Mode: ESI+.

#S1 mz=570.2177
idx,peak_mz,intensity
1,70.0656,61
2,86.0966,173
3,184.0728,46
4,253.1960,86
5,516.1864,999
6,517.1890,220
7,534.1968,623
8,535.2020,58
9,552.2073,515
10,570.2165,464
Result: Losses from the precursor: H2O to 552.2073, 2 H2O to 534.1968, 3 H2O to 516.1864. Fragments with one fitting formula: 86.0966 C5H12N+, 70.0656 C4H8N+. Formula: undetermined. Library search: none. Elutes at 129 s.

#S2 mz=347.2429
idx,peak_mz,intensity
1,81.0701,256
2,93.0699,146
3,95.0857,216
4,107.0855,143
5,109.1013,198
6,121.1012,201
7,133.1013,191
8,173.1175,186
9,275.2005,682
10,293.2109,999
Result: C18H35O6+; most likely C18H34O6 as [M+H]+. No structure assigned. Likely class: Fatty Acyls. Elutes at 131 s.
Annotated peaks: 81.0701 C6H9+ | 93.0699 C7H9+ | 95.0857 C7H11+ | 107.0855 C8H11+ | 109.1013 C8H13+ | 121.1012 C9H13+ | 133.1013 C10H13+ | 173.1175 C9H17O3+ | 275.2005 C18H27O2+ (H8O4 lost) | 293.2109 C18H29O3+ (3 H2O lost)
Ranked candidates for C18H34O6 [M+H]+: Phloionic acid, O=C(O)CCCCCCCC(O)C(O)CCCCCCCC(=O)O 30% | none of these 70%

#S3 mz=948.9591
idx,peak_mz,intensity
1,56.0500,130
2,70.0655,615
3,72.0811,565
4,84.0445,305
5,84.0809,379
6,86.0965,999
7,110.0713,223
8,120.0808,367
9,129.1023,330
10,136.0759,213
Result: Fragments with one fitting formula: 136.0759 C8H10NO+, 129.1023 C6H13N2O+, 120.0808 C8H10N+, 110.0713 C5H8N3+, 86.0965 C5H12N+, 84.0809 C5H10N+, 84.0445 C4H6NO+, 72.0811 C4H10N+, 70.0655 C4H8N+, 56.0500 C3H6N+. Possible markers: 136.0759 (tyrosine immonium), 120.0808 (phenylalanine immonium), 110.0713 (histidine immonium). Formula: undetermined. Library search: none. Elutes at 126 s.

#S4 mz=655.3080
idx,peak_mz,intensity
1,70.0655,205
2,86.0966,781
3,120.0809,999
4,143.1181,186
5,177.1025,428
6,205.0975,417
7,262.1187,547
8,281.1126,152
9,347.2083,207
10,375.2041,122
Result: Tentatively CC(C)CC(NC(=O)CNC(=O)C(Cc1ccccc1)NC(=O)CN)C(=O)NC(Cc1ccccc1)C(=O)NC(CC(=O)O)C(=O)O or a related isomer (C32H42N6O9, [M+H]+). Likely class: Polypeptides. Elutes at 124 s.
Annotated peaks: 70.0655 C4H8N+ | 86.0966 C5H12N+ | 120.0809 C8H10N+ | 143.1181 C7H15N2O+ | 177.1025 C10H13N2O+ | 205.0975 C11H13N2O2+ | 262.1187 C13H16N3O3+ | 281.1126 C13H17N2O5+ | 347.2083 C18H27N4O3+
Ranked candidates for C32H42N6O9 [M+H]+: CC(C)CC(NC(=O)CNC(=O)C(Cc1ccccc1)NC(=O)CN)C(=O)NC(Cc1ccccc1)C(=O)NC(CC(=O)O)C(=O)O 35% | CCC(C)C(NC(=O)CNC(=O)C(Cc1ccccc1)NC(=O)CN)C(=O)NC(Cc1ccccc1)C(=O)NC(CC(=O)O)C(=O)O (in silico) 3% | none of these 62%

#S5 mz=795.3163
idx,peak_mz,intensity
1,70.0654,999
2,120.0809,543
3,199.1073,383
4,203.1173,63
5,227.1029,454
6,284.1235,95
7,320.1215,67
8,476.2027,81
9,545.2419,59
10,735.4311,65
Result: Fragments with one fitting formula: 120.0809 C8H10N+, 70.0654 C4H8N+. Possible markers: 120.0809 (phenylalanine immonium), 70.0654 (proline immonium). Formula: undetermined. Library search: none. Elutes at 104 s.

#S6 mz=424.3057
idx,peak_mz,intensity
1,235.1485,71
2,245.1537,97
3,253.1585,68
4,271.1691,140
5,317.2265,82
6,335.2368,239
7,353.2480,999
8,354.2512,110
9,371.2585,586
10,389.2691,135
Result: Tentatively 7-Ketodeoxycholic acid, CC(CCC(=O)O)C1CCC2C3C(=O)CC4CC(O)CCC4(C)C3CC(O)C12C (C24H38O5, [M+NH4]+). Likely class: Steroids and steroid derivatives. Elutes at 135 s.
Annotated peaks: 335.2368 C24H31O+ (H11NO4 lost) | 353.2480 C24H33O2+ (H9NO3 lost) | 371.2585 C24H35O3+ (2 H2O + NH3 lost) | 389.2691 C24H37O4+ (H2O + NH3 lost)
Ranked candidates for C24H38O5 [M+NH4]+: 7-Ketodeoxycholic acid, CC(CCC(=O)O)C1CCC2C3C(=O)CC4CC(O)CCC4(C)C3CC(O)C12C 66% | none of these 34%

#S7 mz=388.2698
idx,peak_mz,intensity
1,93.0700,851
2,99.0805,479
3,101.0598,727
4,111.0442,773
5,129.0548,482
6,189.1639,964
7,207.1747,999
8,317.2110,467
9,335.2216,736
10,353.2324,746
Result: Tentatively 6,15-diketo-13,14-dihydroprostaglandinf1alpha, CCCCCC(=O)CCC1C(O)CC(O)C1CC(=O)CCCCC(=O)O (C20H34O6, [M+NH4]+). Likely class: Fatty Acyls. Elutes at 131 s.
Annotated peaks: 93.0700 C7H9+ | 99.0805 C6H11O+ | 101.0598 C5H9O2+ | 111.0442 C6H7O2+ | 129.0548 C6H9O3+ | 189.1639 C14H21+ | 207.1747 C14H23O+ | 317.2110 C20H29O3+ (H9NO3 lost) | 335.2216 C20H31O4+ (2 H2O + NH3 lost) | 353.2324 C20H33O5+ (H2O + NH3 lost)
Ranked candidates for C20H34O6 [M+NH4]+: 6,15-diketo-13,14-dihydroprostaglandinf1alpha, CCCCCC(=O)CCC1C(O)CC(O)C1CC(=O)CCCCC(=O)O 63% | none of these 37%

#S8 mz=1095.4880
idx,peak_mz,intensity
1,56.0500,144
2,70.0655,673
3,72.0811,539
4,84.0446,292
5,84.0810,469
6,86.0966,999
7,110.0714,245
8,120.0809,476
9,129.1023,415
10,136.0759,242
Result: Fragments with one fitting formula: 136.0759 C8H10NO+, 129.1023 C6H13N2O+, 120.0809 C8H10N+, 110.0714 C5H8N3+, 86.0966 C5H12N+, 84.0810 C5H10N+, 84.0446 C4H6NO+, 72.0811 C4H10N+, 70.0655 C4H8N+, 56.0500 C3H6N+. Possible markers: 136.0759 (tyrosine immonium), 120.0809 (phenylalanine immonium), 110.0714 (histidine immonium). Formula: undetermined. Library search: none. Elutes at 129 s.

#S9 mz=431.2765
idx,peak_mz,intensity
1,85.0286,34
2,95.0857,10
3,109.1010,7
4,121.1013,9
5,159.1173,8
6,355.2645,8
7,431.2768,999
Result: Tentatively Muricholic acid, CC(CCC(=O)O)C1CCC2C3C(O)C(O)C4CC(O)CCC4(C)C3CCC12C (C24H40O5, [M+Na]+). Likely class: Steroids and steroid derivatives. This ion alone may not settle the call. Elutes at 135 s.
Annotated peaks: 85.0286 C4H5O2+ | 95.0857 C7H11+ | 109.1010 C8H13+ | 121.1013 C9H13+ | 159.1173 C12H15+ | 355.2645 C24H35O2+ (H5NaO3 lost) | 431.2768 C24H40NaO5+ (precursor)

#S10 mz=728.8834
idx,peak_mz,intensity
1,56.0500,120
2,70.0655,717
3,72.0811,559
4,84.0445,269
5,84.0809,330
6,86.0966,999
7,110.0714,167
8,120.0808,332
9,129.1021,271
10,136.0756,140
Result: Fragments with one fitting formula: 136.0756 C8H10NO+, 129.1021 C6H13N2O+, 120.0808 C8H10N+, 110.0714 C5H8N3+, 86.0966 C5H12N+, 84.0809 C5H10N+, 84.0445 C4H6NO+, 72.0811 C4H10N+, 70.0655 C4H8N+, 56.0500 C3H6N+. Possible markers: 120.0808 (phenylalanine immonium), 110.0714 (histidine immonium), 86.0966 (leucine or isoleucine immonium). Formula: undetermined. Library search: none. Elutes at 125 s.

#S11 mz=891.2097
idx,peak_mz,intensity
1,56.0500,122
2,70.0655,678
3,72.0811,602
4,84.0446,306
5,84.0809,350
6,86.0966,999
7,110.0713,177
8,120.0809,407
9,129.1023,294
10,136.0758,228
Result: Fragments with one fitting formula: 136.0758 C8H10NO+, 129.1023 C6H13N2O+, 120.0809 C8H10N+, 110.0713 C5H8N3+, 86.0966 C5H12N+, 84.0809 C5H10N+, 84.0446 C4H6NO+, 72.0811 C4H10N+, 70.0655 C4H8N+, 56.0500 C3H6N+. Possible markers: 136.0758 (tyrosine immonium), 120.0809 (phenylalanine immonium), 110.0713 (histidine immonium). Formula: undetermined. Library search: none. Elutes at 125 s.

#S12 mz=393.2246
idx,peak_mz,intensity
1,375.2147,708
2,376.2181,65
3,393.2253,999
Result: Tentatively 6-keto-PGF1a, CCCCCC(O)C=CC1C(O)CC(O)C1CC(=O)CCCCC(=O)O (C20H34O6, [M+Na]+). Likely class: Fatty Acyls. Elutes at 130 s.
Annotated peaks: 375.2147 C20H32NaO5+ (H2O lost) | 393.2253 C20H34NaO6+ (precursor)
Ranked candidates for C20H34O6 [M+Na]+: 6-keto-PGF1a, CCCCCC(O)C=CC1C(O)CC(O)C1CC(=O)CCCCC(=O)O 65% | TXB2, CCCCCC(O)C=CC1OC(O)CC(O)C1CC=CCCCC(=O)O 12% | 19R-Hydroxy-PGE1, CC(O)CCCC(O)C=CC1C(O)CC(=O)C1CCCCCCC(=O)O 6% | none of these 17%

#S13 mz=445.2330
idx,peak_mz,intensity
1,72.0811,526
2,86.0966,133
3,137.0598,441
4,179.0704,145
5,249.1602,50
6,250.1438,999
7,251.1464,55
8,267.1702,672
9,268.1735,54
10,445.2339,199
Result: Tentatively JBIR-94, COc1cc(CCC(=O)NCCCCNC(=O)CCc2ccc(O)c(OC)c2)ccc1O (C24H32N2O6, [M+H]+). Likely class: Phenols. Elutes at 124 s.
Annotated peaks: 72.0811 C4H10N+ | 86.0966 C5H12N+ | 137.0598 C8H9O2+ | 179.0704 C10H11O3+ | 249.1602 C14H21N2O2+ | 250.1438 C14H20NO3+ | 267.1702 C14H23N2O3+ | 445.2339 C24H33N2O6+ (precursor)
Ranked candidates for C24H32N2O6 [M+H]+: JBIR-94, COc1cc(CCC(=O)NCCCCNC(=O)CCc2ccc(O)c(OC)c2)ccc1O 70% | none of these 30%

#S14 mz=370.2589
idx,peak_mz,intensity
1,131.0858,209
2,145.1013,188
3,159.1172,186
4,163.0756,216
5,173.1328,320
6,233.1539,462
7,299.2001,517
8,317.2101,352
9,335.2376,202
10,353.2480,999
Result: Ion formula C20H36NO5+; adduct and structure open. Elutes at 135 s.
Annotated peaks: 131.0858 C10H11+ | 145.1013 C11H13+ | 159.1172 C12H15+ | 163.0756 C10H11O2+ | 173.1328 C13H17+ | 299.2001 C20H27O2+ (H9NO3 lost)

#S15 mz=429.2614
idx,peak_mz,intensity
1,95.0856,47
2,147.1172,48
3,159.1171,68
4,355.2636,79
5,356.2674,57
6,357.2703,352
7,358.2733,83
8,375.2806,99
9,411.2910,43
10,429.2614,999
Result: C24H38NaO5+; most likely C24H38O5 as [M+Na]+. No structure assigned. Elutes at 136 s.

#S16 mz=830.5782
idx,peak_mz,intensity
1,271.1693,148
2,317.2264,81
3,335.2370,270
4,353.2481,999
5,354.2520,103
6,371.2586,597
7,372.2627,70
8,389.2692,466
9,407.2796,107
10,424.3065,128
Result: Tentatively CC(CCC(=O)O)C1CCC2C3C(=O)C(O)C4CC(O)CCC4(C)C3CCC12C or a related isomer (C24H38O5, [2M+NH4]+). Likely class: Steroids and steroid derivatives. This ion alone may not settle the call. Elutes at 134 s.
Annotated peaks: 271.1693 C18H23O2+ | 317.2264 C24H29+ | 335.2370 C24H31O+ | 353.2481 C24H33O2+ | 371.2586 C24H35O3+ | 389.2692 C24H37O4+ | 407.2796 C24H39O5+ | 424.3065 C24H42NO5+

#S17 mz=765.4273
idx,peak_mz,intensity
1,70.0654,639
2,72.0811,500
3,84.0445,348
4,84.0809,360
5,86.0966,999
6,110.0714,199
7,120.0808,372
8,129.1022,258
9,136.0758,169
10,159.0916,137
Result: Fragments with one fitting formula: 159.0916 C10H11N2+, 136.0758 C8H10NO+, 129.1022 C6H13N2O+, 120.0808 C8H10N+, 110.0714 C5H8N3+, 86.0966 C5H12N+, 84.0809 C5H10N+, 84.0445 C4H6NO+, 72.0811 C4H10N+, 70.0654 C4H8N+. Possible markers: 136.0758 (tyrosine immonium), 120.0808 (phenylalanine immonium), 110.0714 (histidine immonium). Formula: undetermined. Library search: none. Elutes at 127 s.

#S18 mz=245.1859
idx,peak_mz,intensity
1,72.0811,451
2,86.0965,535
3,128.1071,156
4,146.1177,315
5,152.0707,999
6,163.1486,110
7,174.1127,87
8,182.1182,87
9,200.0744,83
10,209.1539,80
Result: C12H25N2O3+; most likely C12H24N2O3 as [M+H]+. No structure assigned. Likely class: Carboxylic acids and derivatives. Elutes at 119 s.
Annotated peaks: 72.0811 C4H10N+ | 86.0965 C5H12N+ | 128.1071 C7H14NO+ | 146.1177 C7H16NO2+ (C5H9NO lost) | 174.1127 C8H16NO3+ (C4H9N lost) | 182.1182 C10H16NO2+ (C2H9NO lost)
Ranked candidates for C12H24N2O3 [M+H]+: COC(=O)C(CC(C)C)NC(=O)C(N)C(C)C 11% | none of these 89%

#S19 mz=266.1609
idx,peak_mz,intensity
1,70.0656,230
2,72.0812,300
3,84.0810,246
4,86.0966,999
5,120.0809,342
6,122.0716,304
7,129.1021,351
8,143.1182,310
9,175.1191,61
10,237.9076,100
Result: Tentative formulas, best first: C12H20N5O2+ (score 0.69, explains 83%). If C12H20N5O2+: main product ions: 175.1191 C6H15N4O2+, 143.1182 C7H15N2O+, 129.1021 C6H13N2O+, 122.0716 C6H8N3+, 120.0809 C8H10N+, 86.0966 C5H12N+, 84.0810 C5H10N+, 72.0812 C4H10N+, 70.0656 C4H8N+. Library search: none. Elutes at 80 s.

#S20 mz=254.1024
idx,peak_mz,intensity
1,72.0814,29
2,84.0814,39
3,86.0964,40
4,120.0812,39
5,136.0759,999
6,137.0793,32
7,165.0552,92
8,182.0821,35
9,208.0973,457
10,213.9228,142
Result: [M+H]+ of C12H15NO5, probably N-Lactoyl-tyrosine (N-Lac-Tyr), CC(O)C(=O)NC(Cc1ccc(O)cc1)C(=O)O. Likely class: Carboxylic acids and derivatives. Elutes at 87 s.
Annotated peaks: 136.0759 C8H10NO+ tyrosine immonium | 165.0552 C9H9O3+ from *C(Cc1ccc(O)cc1)C(=O)O | 208.0973 C11H14NO3+ (CH2O2 lost)
Ranked candidates for C12H15NO5 [M+H]+: N-Lactoyl-tyrosine (N-Lac-Tyr), CC(O)C(=O)NC(Cc1ccc(O)cc1)C(=O)O 89% | none of these 11%

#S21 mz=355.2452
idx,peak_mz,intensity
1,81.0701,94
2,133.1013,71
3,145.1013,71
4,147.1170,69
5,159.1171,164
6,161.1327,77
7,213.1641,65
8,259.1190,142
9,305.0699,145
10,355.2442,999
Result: Fragments with one fitting formula: 161.1327 C12H17+, 159.1171 C12H15+, 147.1170 C11H15+, 145.1013 C11H13+, 133.1013 C10H13+, 81.0701 C6H9+. Formula: undetermined. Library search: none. Elutes at 132 s.

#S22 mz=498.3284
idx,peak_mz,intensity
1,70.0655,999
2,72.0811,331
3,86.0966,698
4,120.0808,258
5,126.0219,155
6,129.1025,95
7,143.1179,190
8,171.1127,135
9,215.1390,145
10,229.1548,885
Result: Tentatively CCC(C)C(N)C(=O)NC(C(=O)N1CCCC1C(=O)NC(C(=O)NC(C)C(=O)O)C(C)C)C(C)C or a related isomer (C24H43N5O6, [M+H]+). Likely class: Polypeptides. Elutes at 121 s.
Annotated peaks: 70.0655 C4H8N+ | 72.0811 C4H10N+ | 86.0966 C5H12N+ | 120.0808 C8H10N+ | 129.1025 C6H13N2O+ | 143.1179 C7H15N2O+ | 171.1127 C8H15N2O2+ | 215.1390 C10H19N2O3+ | 229.1548 C11H21N2O3+

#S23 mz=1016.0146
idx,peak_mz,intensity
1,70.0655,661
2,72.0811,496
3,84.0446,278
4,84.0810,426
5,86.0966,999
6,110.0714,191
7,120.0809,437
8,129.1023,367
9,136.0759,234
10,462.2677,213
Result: Fragments with one fitting formula: 136.0759 C8H10NO+, 129.1023 C6H13N2O+, 120.0809 C8H10N+, 110.0714 C5H8N3+, 86.0966 C5H12N+, 84.0810 C5H10N+, 84.0446 C4H6NO+, 72.0811 C4H10N+, 70.0655 C4H8N+. Possible markers: 136.0759 (tyrosine immonium), 120.0809 (phenylalanine immonium), 110.0714 (histidine immonium). Formula: undetermined. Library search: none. Elutes at 128 s.

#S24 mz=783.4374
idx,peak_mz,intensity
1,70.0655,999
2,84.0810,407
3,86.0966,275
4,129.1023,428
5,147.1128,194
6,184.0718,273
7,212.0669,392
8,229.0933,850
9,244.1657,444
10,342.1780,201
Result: Fragments with one fitting formula: 147.1128 C6H15N2O2+, 129.1023 C6H13N2O+, 86.0966 C5H12N+, 84.0810 C5H10N+, 70.0655 C4H8N+. Possible markers: 84.0810 (lysine or pipecolate immonium), 70.0655 (proline immonium). Formula: undetermined. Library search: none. Elutes at 108 s.

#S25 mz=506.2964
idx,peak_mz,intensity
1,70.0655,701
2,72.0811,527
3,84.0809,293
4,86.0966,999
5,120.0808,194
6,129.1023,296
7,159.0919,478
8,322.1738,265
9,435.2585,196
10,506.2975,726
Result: Fragments with one fitting formula: 159.0919 C10H11N2+, 129.1023 C6H13N2O+, 120.0808 C8H10N+, 86.0966 C5H12N+, 84.0809 C5H10N+, 72.0811 C4H10N+, 70.0655 C4H8N+. Possible markers: 159.0919 (tryptophan immonium), 120.0808 (phenylalanine immonium), 86.0966 (leucine or isoleucine immonium). Formula: undetermined. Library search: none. Elutes at 117 s.

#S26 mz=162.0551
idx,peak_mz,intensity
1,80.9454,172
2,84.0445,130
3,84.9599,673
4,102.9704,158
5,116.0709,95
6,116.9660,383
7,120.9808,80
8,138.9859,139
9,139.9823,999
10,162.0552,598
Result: Reads as magnesium adduct ion (MgC3H12N3OS+). Elutes at 90 s.

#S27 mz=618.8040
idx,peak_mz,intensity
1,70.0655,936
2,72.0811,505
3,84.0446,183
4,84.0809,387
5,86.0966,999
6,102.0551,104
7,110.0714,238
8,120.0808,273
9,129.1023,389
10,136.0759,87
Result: Fragments with one fitting formula: 136.0759 C8H10NO+, 129.1023 C6H13N2O+, 120.0808 C8H10N+, 110.0714 C5H8N3+, 102.0551 C4H8NO2+, 86.0966 C5H12N+, 84.0809 C5H10N+, 84.0446 C4H6NO+, 72.0811 C4H10N+, 70.0655 C4H8N+. Possible markers: 120.0808 (phenylalanine immonium), 110.0714 (histidine immonium), 86.0966 (leucine or isoleucine immonium). Formula: undetermined. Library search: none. Elutes at 119 s.

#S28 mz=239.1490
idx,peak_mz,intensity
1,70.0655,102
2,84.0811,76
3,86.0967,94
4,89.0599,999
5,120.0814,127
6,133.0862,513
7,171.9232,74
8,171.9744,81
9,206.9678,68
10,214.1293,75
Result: Fragments with one fitting formula: 133.0862 C6H13O3+, 120.0814 C8H10N+, 89.0599 C4H9O2+, 86.0967 C5H12N+, 84.0811 C5H10N+, 70.0655 C4H8N+. Possible markers: 133.0862 (polyethylene glycol unit), 89.0599 (polyethylene glycol unit). Formula: undetermined. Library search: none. Elutes at 103 s.

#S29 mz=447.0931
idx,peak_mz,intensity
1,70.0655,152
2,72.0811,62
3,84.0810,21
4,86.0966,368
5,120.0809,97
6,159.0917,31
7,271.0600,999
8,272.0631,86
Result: Fragments with one fitting formula: 120.0809 C8H10N+, 86.0966 C5H12N+, 72.0811 C4H10N+, 70.0655 C4H8N+. Possible markers: 86.0966 (leucine or isoleucine immonium), 70.0655 (proline immonium). Formula: undetermined. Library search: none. Elutes at 122 s.

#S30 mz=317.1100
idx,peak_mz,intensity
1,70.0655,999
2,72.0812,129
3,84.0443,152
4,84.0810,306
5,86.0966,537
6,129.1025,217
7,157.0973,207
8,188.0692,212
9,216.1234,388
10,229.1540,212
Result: Tentatively Glutamylphenylalanine, NC(CCC(=O)NC(Cc1ccccc1)C(=O)O)C(=O)O (C14H18N2O5, [M+Na]+). Likely class: Carboxylic acids and derivatives. Elutes at 89 s.
Annotated peaks: 70.0655 C4H8N+ | 72.0812 C4H10N+ | 84.0443 C4H6NO+ | 84.0810 C5H10N+ | 86.0966 C5H12N+ | 129.1025 C6H13N2O+ | 157.0973 C7H13N2O2+ | 188.0692 C9H11NNaO2+
Ranked candidates for C14H18N2O5 [M+Na]+: Glutamylphenylalanine, NC(CCC(=O)NC(Cc1ccccc1)C(=O)O)C(=O)O 63% | none of these 37%

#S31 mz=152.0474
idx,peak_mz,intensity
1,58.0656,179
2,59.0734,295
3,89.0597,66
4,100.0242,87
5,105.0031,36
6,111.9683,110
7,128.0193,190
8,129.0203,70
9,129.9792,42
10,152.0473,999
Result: Fragments with one fitting formula: 89.0597 C4H9O2+, 58.0656 C3H8N+. Possible markers: 89.0597 (polyethylene glycol unit). Formula: undetermined. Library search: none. Elutes at 95 s.

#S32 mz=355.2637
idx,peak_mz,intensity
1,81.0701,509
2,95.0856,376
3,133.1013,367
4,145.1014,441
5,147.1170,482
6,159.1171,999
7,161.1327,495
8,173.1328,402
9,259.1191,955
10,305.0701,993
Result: Fragments with one fitting formula: 173.1328 C13H17+, 161.1327 C12H17+, 159.1171 C12H15+, 147.1170 C11H15+, 145.1014 C11H13+, 133.1013 C10H13+, 95.0856 C7H11+, 81.0701 C6H9+. Formula: undetermined. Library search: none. Elutes at 133 s.

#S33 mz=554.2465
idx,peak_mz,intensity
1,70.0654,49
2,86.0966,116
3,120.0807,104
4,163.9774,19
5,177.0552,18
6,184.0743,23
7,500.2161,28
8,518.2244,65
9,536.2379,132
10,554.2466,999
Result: Losses from the precursor: 2 H2O to 518.2244, 3 H2O to 500.2161. Fragments with one fitting formula: 120.0807 C8H10N+, 86.0966 C5H12N+, 70.0654 C4H8N+. Possible markers: 120.0807 (phenylalanine immonium), 70.0654 (proline immonium). Formula: undetermined. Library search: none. Elutes at 128 s.

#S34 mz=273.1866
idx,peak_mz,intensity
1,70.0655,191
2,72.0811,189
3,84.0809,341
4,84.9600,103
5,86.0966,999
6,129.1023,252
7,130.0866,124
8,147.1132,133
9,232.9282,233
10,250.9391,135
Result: Fragments with one fitting formula: 72.0811 C4H10N+, 70.0655 C4H8N+. Possible markers: 70.0655 (proline immonium). Formula: undetermined. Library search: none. Elutes at 69 s.
